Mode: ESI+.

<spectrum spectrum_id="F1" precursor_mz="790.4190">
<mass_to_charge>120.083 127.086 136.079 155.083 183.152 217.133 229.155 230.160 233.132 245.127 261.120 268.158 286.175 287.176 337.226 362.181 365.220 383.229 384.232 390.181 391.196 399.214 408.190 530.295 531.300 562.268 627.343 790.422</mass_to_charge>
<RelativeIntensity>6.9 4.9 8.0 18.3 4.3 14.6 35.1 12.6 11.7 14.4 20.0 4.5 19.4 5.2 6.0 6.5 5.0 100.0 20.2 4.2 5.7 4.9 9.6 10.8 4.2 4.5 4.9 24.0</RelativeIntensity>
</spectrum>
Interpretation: Likely CCC(C)C(NC(=O)C1CCCN1C(=O)CNC(=O)C1CCCN1C(=O)C(Cc1ccccc1)NC(=O)C1CCCN1C(=O)C(N)Cc1ccc(O)cc1)C(=O)O or a close isomer (C41H55N7O9, [M+H]+). RT = 3.0 min.
Candidates for C41H55N7O9 [M+H]+, with the chance of each: CCC(C)C(NC(=O)C1CCCN1C(=O)CNC(=O)C1CCCN1C(=O)C(Cc1ccccc1)NC(=O)C1CCCN1C(=O)C(N)Cc1ccc(O)cc1)C(=O)O: 71%; not listed: 29%

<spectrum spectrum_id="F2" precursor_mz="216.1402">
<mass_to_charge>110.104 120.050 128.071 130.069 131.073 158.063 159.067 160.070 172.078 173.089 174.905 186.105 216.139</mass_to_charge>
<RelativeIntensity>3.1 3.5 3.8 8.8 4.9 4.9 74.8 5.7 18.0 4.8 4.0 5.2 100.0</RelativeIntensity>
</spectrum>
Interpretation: Tentatively 4-pentyl-1H-quinolin-2-one, CCCCCc1cc(=O)[nH]c2ccccc12 or a related isomer (C14H17NO, [M+H]+). Likely class: Quinolines and derivatives. A better scan would help confirm this. RT = 3.2 min

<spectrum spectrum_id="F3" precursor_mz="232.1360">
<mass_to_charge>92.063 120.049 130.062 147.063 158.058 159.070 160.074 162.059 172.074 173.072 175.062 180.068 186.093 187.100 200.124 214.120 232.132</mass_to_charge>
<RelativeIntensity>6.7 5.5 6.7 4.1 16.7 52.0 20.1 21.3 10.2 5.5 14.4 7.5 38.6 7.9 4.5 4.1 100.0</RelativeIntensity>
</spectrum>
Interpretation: Neutral losses: C2H6O to 186.093. C14H18NO2+; most likely C14H17NO2 as [M+H]+. No structure assigned. RT = 3.4 min

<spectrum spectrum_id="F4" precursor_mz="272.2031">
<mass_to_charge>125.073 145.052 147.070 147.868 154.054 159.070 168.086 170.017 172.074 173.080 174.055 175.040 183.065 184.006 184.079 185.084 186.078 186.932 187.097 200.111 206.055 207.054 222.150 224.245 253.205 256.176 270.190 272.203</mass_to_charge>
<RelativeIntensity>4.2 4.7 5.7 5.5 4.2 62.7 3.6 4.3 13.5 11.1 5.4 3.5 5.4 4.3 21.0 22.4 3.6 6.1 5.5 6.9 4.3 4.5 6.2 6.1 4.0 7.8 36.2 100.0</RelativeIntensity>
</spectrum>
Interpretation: Tentative composition C18H26NO+. A better scan would help confirm this. RT = 3.5 min

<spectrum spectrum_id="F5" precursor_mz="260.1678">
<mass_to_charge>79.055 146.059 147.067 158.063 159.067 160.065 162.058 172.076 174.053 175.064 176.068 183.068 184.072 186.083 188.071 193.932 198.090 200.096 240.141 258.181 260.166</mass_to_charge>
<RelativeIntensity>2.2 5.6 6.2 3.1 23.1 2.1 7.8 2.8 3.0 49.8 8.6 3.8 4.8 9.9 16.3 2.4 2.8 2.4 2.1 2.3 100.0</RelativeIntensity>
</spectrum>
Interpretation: Reads as calcium adduct ion (CaC15H26N+). RT = 3.6 min

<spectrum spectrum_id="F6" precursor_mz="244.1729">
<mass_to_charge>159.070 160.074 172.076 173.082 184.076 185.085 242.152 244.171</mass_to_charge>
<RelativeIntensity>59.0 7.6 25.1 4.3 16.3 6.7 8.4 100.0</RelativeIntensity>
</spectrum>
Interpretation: [M+H]+ of C16H21NO: HHQ, CCCCCCCc1cc(=O)c2ccccc2[nH]1. RT = 3.9 min

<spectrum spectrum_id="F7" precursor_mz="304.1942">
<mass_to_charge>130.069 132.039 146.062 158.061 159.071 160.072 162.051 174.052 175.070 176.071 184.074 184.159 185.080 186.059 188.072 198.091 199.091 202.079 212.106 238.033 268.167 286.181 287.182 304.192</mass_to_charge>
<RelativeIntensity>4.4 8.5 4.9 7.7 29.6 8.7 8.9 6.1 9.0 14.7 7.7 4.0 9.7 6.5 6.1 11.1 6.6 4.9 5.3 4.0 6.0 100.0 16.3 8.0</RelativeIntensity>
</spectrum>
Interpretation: Neutral losses: H2O to 286.181. Tentative composition C18H26NO3+. A better scan would help confirm this. RT = 3.9 min

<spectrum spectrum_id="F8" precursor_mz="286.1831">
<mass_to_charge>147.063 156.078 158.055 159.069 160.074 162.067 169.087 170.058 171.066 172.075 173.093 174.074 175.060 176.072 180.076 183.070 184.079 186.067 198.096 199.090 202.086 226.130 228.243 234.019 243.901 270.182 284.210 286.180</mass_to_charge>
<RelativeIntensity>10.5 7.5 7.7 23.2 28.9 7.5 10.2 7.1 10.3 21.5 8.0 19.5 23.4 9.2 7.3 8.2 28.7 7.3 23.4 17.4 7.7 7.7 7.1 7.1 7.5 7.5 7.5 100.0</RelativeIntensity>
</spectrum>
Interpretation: Tentative composition C18H24NO2+. A better scan would help confirm this. RT = 3.9 min

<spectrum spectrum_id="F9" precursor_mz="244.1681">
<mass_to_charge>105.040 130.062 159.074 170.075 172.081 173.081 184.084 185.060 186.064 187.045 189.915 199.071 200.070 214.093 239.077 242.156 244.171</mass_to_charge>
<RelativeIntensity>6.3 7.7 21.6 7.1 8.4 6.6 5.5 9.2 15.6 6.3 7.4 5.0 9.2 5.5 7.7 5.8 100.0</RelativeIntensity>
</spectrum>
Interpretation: Tentative composition C16H22NO+. A better scan would help confirm this. RT = 4.0 min

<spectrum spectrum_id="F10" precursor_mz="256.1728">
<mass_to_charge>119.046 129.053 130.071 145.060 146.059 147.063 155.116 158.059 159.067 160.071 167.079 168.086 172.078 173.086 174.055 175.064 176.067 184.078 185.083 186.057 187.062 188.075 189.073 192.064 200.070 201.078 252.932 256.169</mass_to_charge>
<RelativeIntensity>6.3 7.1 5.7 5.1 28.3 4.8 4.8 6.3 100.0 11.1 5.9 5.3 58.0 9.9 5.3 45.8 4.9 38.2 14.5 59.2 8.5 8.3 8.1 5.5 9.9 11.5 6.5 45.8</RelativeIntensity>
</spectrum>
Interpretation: Tentative composition C17H22NO+. RT = 4.2 min

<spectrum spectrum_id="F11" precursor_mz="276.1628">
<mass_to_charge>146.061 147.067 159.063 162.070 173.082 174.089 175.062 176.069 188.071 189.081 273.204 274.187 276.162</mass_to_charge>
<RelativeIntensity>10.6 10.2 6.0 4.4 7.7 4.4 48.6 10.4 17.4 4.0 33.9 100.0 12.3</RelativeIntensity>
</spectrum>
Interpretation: Tentative composition C16H22NO3+. A better scan would help confirm this. Much of the strong signal is not assigned to this ion. RT = 4.3 min

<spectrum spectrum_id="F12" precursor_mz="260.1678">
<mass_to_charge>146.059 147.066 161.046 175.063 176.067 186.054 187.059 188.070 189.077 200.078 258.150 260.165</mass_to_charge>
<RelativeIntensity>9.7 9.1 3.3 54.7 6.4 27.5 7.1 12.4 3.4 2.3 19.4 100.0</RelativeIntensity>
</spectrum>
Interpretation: [M+H]+ of C16H21NO2; best candidate, uncertain: 2-heptyl-3-hydroxy-4(1H)-Quinolone, CCCCCCCc1nc2ccccc2c(O)c1O. RT = 4.3 min.
Candidates for C16H21NO2 [M+H]+, with the chance of each: 2-heptyl-3-hydroxy-4(1H)-Quinolone, CCCCCCCc1nc2ccccc2c(O)c1O: 51%; not listed: 49%

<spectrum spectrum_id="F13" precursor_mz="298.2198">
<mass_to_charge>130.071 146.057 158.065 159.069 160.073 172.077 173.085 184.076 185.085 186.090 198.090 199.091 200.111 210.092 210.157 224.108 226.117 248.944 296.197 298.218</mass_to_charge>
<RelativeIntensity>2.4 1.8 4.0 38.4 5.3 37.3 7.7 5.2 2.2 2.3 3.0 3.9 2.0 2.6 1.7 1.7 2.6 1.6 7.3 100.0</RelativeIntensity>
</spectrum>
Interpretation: Tentatively CCCCCCCCC=CCc1cc(=O)c2ccccc2[nH]1 or a related isomer (C20H27NO, [M+H]+). RT = 4.5 min.
Candidates for C20H27NO [M+H]+, with the chance of each: CCCCCCCCC=CCc1cc(=O)c2ccccc2[nH]1: 51%; 2-[(E)-dec-1-enyl]-1-methylquinolin-4-one, CCCCCCCCC=Cc1cc(=O)c2ccccc2n1C: 6%; 2-octyl-1-prop-1-enylquinolin-4-one, CC=Cn1c(CCCCCCCC)cc(=O)c2ccccc21: 4%; not listed: 39%

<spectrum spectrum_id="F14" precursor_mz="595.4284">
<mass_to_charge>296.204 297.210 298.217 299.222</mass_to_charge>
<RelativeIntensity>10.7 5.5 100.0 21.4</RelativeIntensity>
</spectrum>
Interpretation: Tentatively CCCCCCCCC=CCc1cc(=O)c2ccccc2[nH]1 or a related isomer (C20H27NO, [2M+H]+). Likely class: Quinolines and derivatives. This ion alone may not settle the call. RT = 4.7 min

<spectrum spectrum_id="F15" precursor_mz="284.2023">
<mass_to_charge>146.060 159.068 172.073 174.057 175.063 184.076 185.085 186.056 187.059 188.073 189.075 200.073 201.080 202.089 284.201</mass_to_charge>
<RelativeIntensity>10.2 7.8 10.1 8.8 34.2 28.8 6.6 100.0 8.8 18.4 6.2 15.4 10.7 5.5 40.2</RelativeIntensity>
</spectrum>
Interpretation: Reads as calcium adduct ion (CaC13H30N3O+). RT = 4.7 min

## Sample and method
Organism or sample type: Pseudomonas aeruginosa
MS platform: microTOF LC
Study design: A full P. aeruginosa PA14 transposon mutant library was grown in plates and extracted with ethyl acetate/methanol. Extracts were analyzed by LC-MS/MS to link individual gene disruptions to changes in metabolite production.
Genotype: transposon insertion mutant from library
Extract: ethyl acetate/methanol
Strain: PA14
Data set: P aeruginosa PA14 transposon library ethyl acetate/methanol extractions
